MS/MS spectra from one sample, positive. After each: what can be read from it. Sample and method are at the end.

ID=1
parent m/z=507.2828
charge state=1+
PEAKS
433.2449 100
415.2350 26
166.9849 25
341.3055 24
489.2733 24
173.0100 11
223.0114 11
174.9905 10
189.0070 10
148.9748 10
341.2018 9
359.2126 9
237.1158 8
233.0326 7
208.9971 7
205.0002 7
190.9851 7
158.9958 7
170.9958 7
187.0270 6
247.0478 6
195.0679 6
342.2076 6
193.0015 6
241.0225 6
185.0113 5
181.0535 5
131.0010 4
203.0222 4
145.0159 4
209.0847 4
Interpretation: Mass differences fit H2O to 489.2733. Candidate ion formulas, none certain: C23H44N2O8P+ (87% of fragment height). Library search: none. Retention time: 16.7 min. Energy setting: 32.

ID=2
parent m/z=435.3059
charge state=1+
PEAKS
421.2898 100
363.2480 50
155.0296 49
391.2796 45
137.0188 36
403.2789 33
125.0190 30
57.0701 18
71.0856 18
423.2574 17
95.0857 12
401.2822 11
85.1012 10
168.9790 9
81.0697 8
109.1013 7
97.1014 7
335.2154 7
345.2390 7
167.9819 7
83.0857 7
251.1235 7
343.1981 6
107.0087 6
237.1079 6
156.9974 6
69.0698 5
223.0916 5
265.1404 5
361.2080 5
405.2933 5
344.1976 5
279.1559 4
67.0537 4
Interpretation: Mass differences fit CH4O to 403.2789. By mass alone: 109.1013 C8H13+, 97.1014 C7H13+, 95.0857 C7H11+, 85.1012 C6H13+, 83.0857 C6H11+, 81.0697 C6H9+, 71.0856 C5H11+, 69.0698 C5H9+, 57.0701 C4H9+. Formula: undetermined. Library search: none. Retention time: 16.7 min. Energy setting: 32.

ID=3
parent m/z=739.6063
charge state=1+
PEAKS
381.2974 100 (C21H42NaO4+)
Interpretation: Tentative composition C42H84NaO8+. A better scan would help confirm this. Retention time: 16.7 min. Energy setting: 32.

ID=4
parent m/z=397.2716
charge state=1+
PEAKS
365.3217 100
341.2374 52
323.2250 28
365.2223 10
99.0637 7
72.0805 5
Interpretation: Composition C21H42KO4+; not identified further. Another ion of the same compound would help confirm this. Much of the strong signal is not assigned to this ion. Retention time: 16.7 min. Energy setting: 32.

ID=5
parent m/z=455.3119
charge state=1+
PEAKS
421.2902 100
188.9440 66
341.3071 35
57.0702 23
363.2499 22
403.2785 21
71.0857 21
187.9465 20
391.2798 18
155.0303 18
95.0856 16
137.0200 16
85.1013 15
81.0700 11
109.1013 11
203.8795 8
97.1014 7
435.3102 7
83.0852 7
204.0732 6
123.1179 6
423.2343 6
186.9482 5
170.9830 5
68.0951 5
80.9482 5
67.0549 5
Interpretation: By mass alone: 109.1013 C8H13+, 97.1014 C7H13+, 95.0856 C7H11+, 85.1013 C6H13+, 83.0852 C6H11+, 81.0700 C6H9+, 71.0857 C5H11+, 57.0702 C4H9+. Formula: undetermined. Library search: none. Retention time: 16.7 min. Energy setting: 32.

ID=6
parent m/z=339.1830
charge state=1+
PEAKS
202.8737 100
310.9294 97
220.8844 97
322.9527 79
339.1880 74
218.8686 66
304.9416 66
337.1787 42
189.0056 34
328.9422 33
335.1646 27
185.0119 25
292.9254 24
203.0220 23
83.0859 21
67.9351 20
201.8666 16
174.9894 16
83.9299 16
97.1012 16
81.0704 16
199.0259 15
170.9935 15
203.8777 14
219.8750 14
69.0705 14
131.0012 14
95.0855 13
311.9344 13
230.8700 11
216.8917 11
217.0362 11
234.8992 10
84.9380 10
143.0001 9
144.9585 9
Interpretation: By mass alone: 97.1012 C7H13+, 95.0855 C7H11+, 83.0859 C6H11+, 81.0704 C6H9+, 69.0705 C5H9+. Formula: undetermined. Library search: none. Retention time: 16.7 min. Energy setting: 32.

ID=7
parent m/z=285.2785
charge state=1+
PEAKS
285.2785 100 (C18H37O2+ precursor)
57.0702 75 (C4H9+)
71.0856 56 (C5H11+)
85.1012 37 (C6H13+)
103.0754 32 (C5H11O2+)
89.0594 30
69.0699 20 (C5H9+)
83.0853 17 (C6H11+)
97.1017 16 (C7H13+)
95.0853 16 (C7H11+)
55.0544 15 (C4H7+)
81.0695 13 (C6H9+)
117.0905 11 (C6H13O2+)
135.1164 9 (C10H15+)
215.1989 8
109.1008 8 (C8H13+)
131.1066 8 (C7H15O2+)
125.0958 8 (C8H13O+)
67.0539 8 (C5H7+)
201.1820 7
80.9469 7
149.1320 7 (C11H17+)
111.0797 7 (C7H11O+)
121.1003 6 (C9H13+)
101.0586 6
145.1209 6
216.8887 5
97.0650 5 (C6H9O+)
111.1161 5 (C8H15+)
163.1472 5
83.0490 5 (C5H7O+)
139.1110 5 (C9H15O+)
159.1374 4 (C9H19O2+)
187.1701 4 (C11H23O2+ loss of C7H14)
173.1539 4 (C10H21O2+)
75.0440 4 (C3H7O2+)
Interpretation: [M+H]+ of C18H36O2; a weak lead is stearic acid, CCCCCCCCCCCCCCCCCC(=O)O or something close to it. Class: Fatty Acyls. Retention time: 16.7 min. Energy setting: 32.
Ranked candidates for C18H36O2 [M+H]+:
- 0.51 stearic acid, CCCCCCCCCCCCCCCCCC(=O)O
- 0.06 ethyl hexadecanoate, CCCCCCCCCCCCCCCC(=O)OCC
- 0.43 other

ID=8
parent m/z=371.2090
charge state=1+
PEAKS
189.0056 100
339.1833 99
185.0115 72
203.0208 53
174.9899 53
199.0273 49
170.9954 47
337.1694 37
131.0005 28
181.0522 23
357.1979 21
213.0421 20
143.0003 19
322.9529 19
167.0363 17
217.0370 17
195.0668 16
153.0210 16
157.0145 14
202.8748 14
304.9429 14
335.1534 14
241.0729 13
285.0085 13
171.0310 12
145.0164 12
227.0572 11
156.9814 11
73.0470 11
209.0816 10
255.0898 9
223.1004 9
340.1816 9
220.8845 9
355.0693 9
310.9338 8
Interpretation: Mass differences fit CH4O to 339.1833. Candidate ion formulas, none certain: C18H32N2O4P+ (77% of fragment height). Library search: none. The spectrum may be mixed. Retention time: 16.7 min. Energy setting: 32.

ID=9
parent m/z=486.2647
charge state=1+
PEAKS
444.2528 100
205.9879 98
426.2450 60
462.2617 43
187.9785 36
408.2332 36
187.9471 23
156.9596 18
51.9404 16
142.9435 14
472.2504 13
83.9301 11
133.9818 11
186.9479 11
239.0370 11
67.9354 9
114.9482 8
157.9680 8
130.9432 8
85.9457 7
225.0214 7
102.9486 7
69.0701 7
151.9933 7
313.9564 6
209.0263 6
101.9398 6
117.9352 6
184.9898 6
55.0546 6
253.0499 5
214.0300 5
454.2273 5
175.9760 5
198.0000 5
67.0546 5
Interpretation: Mass differences fit C2H4O2 to 426.2450. By mass alone: 69.0701 C5H9+, 55.0546 C4H7+. Formula: undetermined. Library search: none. Retention time: 16.7 min. Energy setting: 32.

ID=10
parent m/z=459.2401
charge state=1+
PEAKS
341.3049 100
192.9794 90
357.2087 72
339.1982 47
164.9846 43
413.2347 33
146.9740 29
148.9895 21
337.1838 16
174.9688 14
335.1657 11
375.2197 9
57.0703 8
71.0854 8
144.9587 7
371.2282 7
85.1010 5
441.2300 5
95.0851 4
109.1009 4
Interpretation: Mass differences fit CH2O2 to 413.2347. By mass alone: 85.1010 C6H13+, 71.0854 C5H11+, 57.0703 C4H9+. Candidate ion formulas, none certain: C21H42NaO5P2+ (90% of fragment height). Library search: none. Retention time: 16.7 min. Energy setting: 32.

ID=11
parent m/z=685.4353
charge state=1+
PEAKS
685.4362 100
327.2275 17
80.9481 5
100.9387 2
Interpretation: Composition C42H63NaO4P+; not identified further. Another ion of the same compound would help confirm this. Retention time: 16.7 min. Energy setting: 32.

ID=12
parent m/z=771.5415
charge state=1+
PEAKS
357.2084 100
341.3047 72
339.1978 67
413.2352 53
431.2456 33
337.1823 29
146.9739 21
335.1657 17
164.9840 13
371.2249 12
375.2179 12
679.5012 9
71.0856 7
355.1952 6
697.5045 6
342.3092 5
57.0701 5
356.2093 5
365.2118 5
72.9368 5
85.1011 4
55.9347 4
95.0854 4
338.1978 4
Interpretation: By mass alone: 71.0856 C5H11+, 57.0701 C4H9+. Formula: undetermined. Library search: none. Retention time: 16.7 min. Energy setting: 32.

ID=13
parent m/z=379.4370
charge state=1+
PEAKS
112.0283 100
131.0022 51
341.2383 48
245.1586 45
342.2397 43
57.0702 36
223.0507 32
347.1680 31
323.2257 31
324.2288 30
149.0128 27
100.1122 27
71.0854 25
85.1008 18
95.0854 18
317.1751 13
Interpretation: By mass alone: 100.1122 C6H14N+, 95.0854 C7H11+, 85.1008 C6H13+, 71.0854 C5H11+, 57.0702 C4H9+. Formula: undetermined. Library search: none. Retention time: 16.7 min. Energy setting: 32.

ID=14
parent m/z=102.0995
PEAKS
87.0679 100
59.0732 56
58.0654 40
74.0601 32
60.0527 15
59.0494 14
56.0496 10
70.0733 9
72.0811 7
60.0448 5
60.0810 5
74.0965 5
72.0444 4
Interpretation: Formula: undetermined. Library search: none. The spectrum may be mixed. Retention time: 16.7 min. Energy setting: 32.

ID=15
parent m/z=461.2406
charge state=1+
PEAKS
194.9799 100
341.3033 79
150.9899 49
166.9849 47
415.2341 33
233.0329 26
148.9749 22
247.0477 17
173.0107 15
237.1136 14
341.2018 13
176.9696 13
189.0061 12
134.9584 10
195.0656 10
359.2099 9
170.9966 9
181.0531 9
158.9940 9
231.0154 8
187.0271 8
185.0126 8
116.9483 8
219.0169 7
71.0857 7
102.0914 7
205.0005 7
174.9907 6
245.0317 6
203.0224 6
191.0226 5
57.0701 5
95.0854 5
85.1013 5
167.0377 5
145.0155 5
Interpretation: By mass alone: 102.0914 C5H12NO+, 71.0857 C5H11+, 57.0701 C4H9+. Formula: undetermined. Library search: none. Retention time: 16.7 min. Energy setting: 32.

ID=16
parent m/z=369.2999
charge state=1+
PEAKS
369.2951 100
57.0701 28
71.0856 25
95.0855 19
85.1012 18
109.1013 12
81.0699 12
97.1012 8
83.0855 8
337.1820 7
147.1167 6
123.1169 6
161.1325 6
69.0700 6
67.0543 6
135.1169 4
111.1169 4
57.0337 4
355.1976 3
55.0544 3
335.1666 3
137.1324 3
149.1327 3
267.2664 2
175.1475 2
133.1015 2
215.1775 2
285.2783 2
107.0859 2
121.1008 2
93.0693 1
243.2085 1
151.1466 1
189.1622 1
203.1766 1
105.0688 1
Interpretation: Candidate ion formulas, none certain: C22H41O4+ (89% of fragment height). Top candidate: [M+H]+ of C22H40O4. Assuming C22H41O4+: fragments: 285.2783 C18H37O2+, 175.1475 C13H19+, 161.1325 C12H17+, 149.1327 C11H17+, 147.1167 C11H15+, 137.1324 C10H17+, 135.1169 C10H15+, 133.1015 C10H13+, 123.1169 C9H15+, 121.1008 C9H13+, 111.1169 C8H15+, 109.1013 C8H13+, 107.0859 C8H11+, 97.1012 C7H13+, 95.0855 C7H11+, 93.0693 C7H9+, 85.1012 C6H13+, 83.0855 C6H11+, 81.0699 C6H9+, 71.0856 C5H11+, 69.0700 C5H9+, 67.0543 C5H7+, 57.0701 C4H9+, 57.0337 C3H5O+, 55.0544 C4H7+. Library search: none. Retention time: 16.7 min. Energy setting: 32.

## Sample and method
Sample origin: Homo sapiens
Mass spectrometer: Thermo Q Exactive HF-X Orbitrap
Preparation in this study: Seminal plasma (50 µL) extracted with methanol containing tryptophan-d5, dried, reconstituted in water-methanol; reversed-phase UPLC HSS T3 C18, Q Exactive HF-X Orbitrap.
Clinical group: normal semen quality
Birth outcome: Not-live birth
Material: seminal plasma
This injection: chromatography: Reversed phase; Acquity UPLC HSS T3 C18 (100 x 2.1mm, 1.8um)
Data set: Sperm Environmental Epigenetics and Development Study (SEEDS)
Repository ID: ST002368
